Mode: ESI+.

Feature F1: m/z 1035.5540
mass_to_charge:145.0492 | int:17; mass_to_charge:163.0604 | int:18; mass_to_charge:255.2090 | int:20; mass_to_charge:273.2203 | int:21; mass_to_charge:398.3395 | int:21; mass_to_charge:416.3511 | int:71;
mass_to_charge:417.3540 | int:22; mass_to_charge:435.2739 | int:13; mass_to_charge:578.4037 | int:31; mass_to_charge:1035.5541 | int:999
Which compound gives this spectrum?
[M+H]+ of C50H83NO21; probably Tomatine, CC1CCC2(NC1)OC1CC3C4CCC5CC(OC6OC(CO)C(OC7OC(CO)C(O)C(OC8OCC(O)C(O)C8O)C7OC7OC(CO)C(O)C(O)C7O)C(O)C6O)CCC5(C)C4CCC3(C)C1C2C or a near isomer. The selected precursor is its M+1 isotope peak. Retention time: 188 s.

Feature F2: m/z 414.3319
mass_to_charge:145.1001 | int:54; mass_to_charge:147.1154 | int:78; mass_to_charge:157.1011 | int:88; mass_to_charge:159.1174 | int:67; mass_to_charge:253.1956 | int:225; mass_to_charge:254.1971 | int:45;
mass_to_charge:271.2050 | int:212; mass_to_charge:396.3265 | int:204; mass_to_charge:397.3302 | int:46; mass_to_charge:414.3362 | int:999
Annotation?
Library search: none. No formula scored well. By mass alone: 157.1011 C12H13+, 145.1001 C11H13+. Retention time: 277 s.

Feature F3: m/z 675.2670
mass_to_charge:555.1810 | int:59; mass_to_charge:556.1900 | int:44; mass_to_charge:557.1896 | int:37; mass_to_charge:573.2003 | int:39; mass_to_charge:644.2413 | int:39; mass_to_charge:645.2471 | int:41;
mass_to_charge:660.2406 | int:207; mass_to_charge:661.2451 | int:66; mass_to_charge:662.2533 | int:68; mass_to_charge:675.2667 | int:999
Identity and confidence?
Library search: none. No formula scored well. Retention time: 327 s.

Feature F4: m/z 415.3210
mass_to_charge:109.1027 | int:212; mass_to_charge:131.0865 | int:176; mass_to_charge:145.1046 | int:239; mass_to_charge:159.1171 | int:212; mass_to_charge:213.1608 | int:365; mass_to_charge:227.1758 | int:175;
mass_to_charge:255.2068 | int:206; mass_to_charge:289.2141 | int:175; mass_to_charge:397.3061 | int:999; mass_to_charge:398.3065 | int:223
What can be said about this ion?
Ion formula probably C27H43O3+. A better scan would help confirm this. Retention time: 419 s.

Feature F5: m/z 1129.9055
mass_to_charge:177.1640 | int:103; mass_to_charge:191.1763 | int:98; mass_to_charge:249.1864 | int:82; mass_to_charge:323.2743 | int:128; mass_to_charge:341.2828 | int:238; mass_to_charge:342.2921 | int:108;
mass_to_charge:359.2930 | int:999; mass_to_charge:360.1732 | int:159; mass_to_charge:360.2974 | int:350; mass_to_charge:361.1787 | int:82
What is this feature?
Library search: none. No formula scored well. Retention time: 505 s.

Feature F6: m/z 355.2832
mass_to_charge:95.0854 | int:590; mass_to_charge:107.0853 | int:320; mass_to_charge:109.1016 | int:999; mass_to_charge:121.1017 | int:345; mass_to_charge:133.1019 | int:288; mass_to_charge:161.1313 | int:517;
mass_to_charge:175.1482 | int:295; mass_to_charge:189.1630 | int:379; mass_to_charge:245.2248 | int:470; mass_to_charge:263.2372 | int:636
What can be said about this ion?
Likely formula C21H38O4 ([M+H]+, ion C21H39O4+). Retention time: 592 s.
Peaks:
  95.0854 = C7H11+
  107.0853 = C8H11+
  109.1016 = C8H13+
  121.1017 = C9H13+
  161.1313 = C12H17+
  175.1482 = C13H19+
  189.1630 = C14H21+
  245.2248 = C18H29+
  263.2372 = C18H31O+ (C3H8O3 lost)

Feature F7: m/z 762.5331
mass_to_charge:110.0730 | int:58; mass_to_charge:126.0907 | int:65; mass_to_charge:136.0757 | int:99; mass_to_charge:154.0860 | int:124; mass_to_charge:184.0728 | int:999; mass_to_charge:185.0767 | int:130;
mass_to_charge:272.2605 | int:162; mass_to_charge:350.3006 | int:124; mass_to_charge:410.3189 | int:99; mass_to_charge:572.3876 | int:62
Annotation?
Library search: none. No formula scored well. By mass alone: 154.0860 C8H12NO2+, 136.0757 C8H10NO+. Retention time: 744 s.

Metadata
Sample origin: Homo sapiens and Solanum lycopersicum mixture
Acquired on: maXis
Material: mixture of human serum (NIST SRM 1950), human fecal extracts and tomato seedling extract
Serum percent: 25
Extract: 70/30 methanol/water, SPE Oasis HLB
Dataset: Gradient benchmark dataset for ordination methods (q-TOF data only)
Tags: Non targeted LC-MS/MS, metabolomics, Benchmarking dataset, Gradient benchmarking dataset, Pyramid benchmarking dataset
